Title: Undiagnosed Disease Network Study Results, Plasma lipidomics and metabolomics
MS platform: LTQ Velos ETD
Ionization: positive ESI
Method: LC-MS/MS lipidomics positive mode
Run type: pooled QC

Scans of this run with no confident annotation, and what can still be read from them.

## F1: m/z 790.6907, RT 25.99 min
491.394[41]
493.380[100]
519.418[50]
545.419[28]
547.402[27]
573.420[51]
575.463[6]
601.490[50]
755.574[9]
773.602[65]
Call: Tentative composition C49H92NO6+. Some main peaks are unassigned, so the spectrum may be mixed.

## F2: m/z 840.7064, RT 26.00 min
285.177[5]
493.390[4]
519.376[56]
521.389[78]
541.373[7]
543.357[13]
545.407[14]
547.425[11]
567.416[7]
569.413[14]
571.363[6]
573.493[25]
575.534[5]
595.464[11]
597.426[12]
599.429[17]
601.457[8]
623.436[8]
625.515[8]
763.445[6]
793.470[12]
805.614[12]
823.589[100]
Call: Assigned ions: 599.429 C37H59O6+, 493.390 C30H53O5+. Tentative composition C53H94NO6+. Some main peaks are unassigned, so the spectrum may be mixed.

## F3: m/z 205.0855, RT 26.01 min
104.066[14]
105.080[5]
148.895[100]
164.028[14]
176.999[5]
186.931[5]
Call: Tentative composition C12H13O3+. This scan alone may not settle the call. Some main peaks are unassigned, so the spectrum may be mixed.

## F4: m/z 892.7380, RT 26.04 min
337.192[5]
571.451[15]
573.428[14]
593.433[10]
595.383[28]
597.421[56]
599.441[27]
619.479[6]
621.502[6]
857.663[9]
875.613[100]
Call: Tentative composition C57H98NO6+. Some main peaks are unassigned, so the spectrum may be mixed.

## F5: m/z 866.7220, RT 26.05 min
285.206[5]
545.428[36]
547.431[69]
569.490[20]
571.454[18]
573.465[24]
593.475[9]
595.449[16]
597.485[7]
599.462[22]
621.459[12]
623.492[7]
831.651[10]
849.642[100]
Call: Tentative composition C55H96NO6+. Some main peaks are unassigned, so the spectrum may be mixed.

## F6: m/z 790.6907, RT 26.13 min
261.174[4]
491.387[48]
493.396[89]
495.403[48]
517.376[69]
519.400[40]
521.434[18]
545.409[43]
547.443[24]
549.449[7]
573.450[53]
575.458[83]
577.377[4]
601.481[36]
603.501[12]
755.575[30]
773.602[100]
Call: Tentative composition C49H92NO6+. Some main peaks are unassigned, so the spectrum may be mixed.

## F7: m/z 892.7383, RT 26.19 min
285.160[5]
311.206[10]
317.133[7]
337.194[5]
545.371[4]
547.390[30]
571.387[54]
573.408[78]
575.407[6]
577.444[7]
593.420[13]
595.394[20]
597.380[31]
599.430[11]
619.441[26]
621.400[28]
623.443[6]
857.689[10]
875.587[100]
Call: Fragments: 599.430 C37H59O6+, 593.420 C38H57O5+, 577.444 C35H61O6+, 337.194 C26H25+, 317.133 C25H17+. Tentative composition C57H98NO6+.

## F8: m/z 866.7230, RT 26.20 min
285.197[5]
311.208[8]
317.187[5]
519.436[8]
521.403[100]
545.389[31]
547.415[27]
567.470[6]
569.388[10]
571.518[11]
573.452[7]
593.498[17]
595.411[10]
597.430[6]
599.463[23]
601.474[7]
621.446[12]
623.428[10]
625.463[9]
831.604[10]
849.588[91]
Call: Tentative composition C55H96NO6+.

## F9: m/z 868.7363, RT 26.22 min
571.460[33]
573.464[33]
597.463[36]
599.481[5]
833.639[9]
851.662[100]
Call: Tentative composition C55H98NO6+. This scan alone may not settle the call. Some main peaks are unassigned, so the spectrum may be mixed.

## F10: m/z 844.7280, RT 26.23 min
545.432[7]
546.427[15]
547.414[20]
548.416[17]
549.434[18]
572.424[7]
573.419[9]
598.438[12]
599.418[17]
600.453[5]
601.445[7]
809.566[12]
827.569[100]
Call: Tentative composition C53H96NO6+. The selected precursor is its M+2 isotope peak.

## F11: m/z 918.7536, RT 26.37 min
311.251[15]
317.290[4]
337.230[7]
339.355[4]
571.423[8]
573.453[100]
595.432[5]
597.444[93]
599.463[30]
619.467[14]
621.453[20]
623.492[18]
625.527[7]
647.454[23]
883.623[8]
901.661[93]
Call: Assigned ions: 621.453 C40H61O5+, 573.453 C36H61O5+. Tentative composition C59H100NO6+.

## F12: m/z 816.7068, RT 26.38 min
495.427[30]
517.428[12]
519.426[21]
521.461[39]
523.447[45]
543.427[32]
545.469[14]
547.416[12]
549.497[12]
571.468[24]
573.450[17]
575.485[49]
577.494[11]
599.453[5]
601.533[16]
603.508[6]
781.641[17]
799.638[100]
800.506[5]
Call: Tentative composition C51H94NO6+. Some main peaks are unassigned, so the spectrum may be mixed.

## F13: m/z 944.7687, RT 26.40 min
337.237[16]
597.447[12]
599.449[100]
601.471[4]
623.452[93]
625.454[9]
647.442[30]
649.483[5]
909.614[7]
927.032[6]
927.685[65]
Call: Composition C61H102NO6+; not identified further. This scan alone may not settle the call.

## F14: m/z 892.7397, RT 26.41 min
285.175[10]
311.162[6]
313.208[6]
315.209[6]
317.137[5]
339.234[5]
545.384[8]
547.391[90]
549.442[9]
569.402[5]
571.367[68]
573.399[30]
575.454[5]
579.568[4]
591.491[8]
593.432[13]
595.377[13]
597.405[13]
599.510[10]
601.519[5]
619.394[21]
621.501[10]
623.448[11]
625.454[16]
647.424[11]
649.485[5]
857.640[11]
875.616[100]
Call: Tentative composition C57H98NO6+. This scan alone may not settle the call. Some main peaks are unassigned, so the spectrum may be mixed.

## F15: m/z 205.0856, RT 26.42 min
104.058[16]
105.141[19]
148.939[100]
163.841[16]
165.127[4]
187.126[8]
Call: Tentative composition C12H13O3+. This scan alone may not settle the call. Some main peaks are unassigned, so the spectrum may be mixed.

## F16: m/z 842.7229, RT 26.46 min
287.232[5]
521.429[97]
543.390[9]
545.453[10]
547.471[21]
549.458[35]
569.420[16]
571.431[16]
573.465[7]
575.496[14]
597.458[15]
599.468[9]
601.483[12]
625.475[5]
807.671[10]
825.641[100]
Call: Assigned ions: 601.483 C38H65O5+, 599.468 C38H63O5+, 547.471 C35H63O4+. Tentative composition C53H96NO6+. Some main peaks are unassigned, so the spectrum may be mixed.

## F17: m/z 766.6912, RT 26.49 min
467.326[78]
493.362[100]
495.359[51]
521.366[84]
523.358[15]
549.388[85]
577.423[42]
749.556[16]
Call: Composition C47H92NO6+; not identified further. This scan alone may not settle the call. Some main peaks are unassigned, so the spectrum may be mixed.

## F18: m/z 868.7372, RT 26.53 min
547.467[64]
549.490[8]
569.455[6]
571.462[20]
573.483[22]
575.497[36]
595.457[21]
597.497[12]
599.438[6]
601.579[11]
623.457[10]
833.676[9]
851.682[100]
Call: Composition C55H98NO6+; not identified further. This scan alone may not settle the call.

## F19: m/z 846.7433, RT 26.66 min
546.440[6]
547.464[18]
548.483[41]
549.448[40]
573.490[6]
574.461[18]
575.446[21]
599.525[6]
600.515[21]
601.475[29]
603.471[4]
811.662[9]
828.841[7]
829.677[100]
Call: Tentative composition C53H98NO6+. The selected precursor is its M+2 isotope peak.
